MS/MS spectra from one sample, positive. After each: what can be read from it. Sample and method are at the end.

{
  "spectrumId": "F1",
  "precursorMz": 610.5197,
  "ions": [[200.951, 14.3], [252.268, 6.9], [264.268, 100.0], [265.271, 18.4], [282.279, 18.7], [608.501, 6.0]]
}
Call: Tentative formulas, best first: C40H68NO3+ 0.90. If right, neutral C40H67NO3, [M+H]+. Under C40H68NO3+: fragment formulas: 282.279 C18H36NO+, 264.268 C18H34N+. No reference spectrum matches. Observed at 10.1 min.

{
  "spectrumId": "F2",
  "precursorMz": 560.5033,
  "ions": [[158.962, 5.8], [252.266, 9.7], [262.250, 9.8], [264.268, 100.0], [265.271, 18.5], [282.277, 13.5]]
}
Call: Tentative formulas, best first: C36H66NO3+ 0.30. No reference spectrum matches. Observed at 10.0 min.

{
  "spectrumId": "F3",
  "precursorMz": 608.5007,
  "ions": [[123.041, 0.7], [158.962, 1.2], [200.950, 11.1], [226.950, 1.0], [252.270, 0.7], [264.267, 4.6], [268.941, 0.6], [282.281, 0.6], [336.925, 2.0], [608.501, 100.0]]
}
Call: Ion formula C38H67NNaO3+; adduct and structure open. This ion alone may not settle the call. Observed at 10.3 min.

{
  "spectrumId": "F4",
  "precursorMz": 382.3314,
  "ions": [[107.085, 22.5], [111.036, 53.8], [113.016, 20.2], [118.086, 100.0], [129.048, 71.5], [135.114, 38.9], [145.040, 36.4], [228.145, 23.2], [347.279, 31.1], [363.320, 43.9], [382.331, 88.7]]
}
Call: A weak lead: FA 18:1 amide of valine, C23H43NO3, [M+H]+. Observed at 8.2 min.

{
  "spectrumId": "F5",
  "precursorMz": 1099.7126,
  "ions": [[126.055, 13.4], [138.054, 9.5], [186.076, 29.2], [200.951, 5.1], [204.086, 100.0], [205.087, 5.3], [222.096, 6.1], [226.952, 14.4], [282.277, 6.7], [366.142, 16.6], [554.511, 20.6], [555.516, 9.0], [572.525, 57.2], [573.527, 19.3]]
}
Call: Likely formula C54H102N2O20 ([M+H]+, ion C54H103N2O20+). Observed at 8.7 min.
Fragment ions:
  282.277 C18H36NO+
  222.096 C8H16NO6+
  204.086 C8H14NO5+
  200.951 C2HO11+
  186.076 C8H12NO4+
  138.054 C7H8NO2+
  126.055 C6H8NO2+

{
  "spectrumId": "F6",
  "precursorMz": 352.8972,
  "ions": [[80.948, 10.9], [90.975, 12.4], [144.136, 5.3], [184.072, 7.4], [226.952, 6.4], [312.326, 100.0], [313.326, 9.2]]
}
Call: Likely inorganic or metal-containing ion. Observed at 9.1 min.

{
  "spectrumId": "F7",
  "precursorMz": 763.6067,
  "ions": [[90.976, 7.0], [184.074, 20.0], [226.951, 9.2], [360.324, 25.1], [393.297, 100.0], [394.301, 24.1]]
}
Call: Best ion formula, uncertain: C44H84NaO8+. This ion alone may not settle the call. Observed at 9.2 min.
Fragment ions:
  393.297 C24H41O4+

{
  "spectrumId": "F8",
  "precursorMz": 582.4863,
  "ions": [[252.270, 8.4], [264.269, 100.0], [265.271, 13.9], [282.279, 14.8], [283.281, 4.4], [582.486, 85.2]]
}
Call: Best ion formula, uncertain: C38H64NO3+. Observed at 10.0 min.

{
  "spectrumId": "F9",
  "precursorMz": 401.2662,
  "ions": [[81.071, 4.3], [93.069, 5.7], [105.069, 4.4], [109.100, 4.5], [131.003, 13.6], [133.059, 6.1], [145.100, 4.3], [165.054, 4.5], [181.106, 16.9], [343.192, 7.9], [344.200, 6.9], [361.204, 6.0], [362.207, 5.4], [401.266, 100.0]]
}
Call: Ion formula C23H38NaO4+; adduct and structure open. This ion alone may not settle the call. Observed at 7.6 min.

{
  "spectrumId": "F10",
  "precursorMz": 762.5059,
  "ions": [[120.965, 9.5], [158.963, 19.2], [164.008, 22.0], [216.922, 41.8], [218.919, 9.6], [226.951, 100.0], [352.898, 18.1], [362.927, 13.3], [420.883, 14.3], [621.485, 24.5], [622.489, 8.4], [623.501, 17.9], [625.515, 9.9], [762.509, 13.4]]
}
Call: Best ion formula, uncertain: C41H74NNaO8P+. Some main peaks are unassigned, so the spectrum may be mixed. Observed at 12.1 min.

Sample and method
Species: Mus musculus
Acquired on: maXis
Preparation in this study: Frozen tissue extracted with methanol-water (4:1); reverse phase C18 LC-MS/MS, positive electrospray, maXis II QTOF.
Treatment: gavage of labeled Phe-CA
Sex: female
Medium: protein restricted
Extract: methanol-water (4:1)
Method: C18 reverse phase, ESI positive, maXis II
Latitude and longitude as deposited: 32.88 N, 117.23 W
Material: small intestine
Project: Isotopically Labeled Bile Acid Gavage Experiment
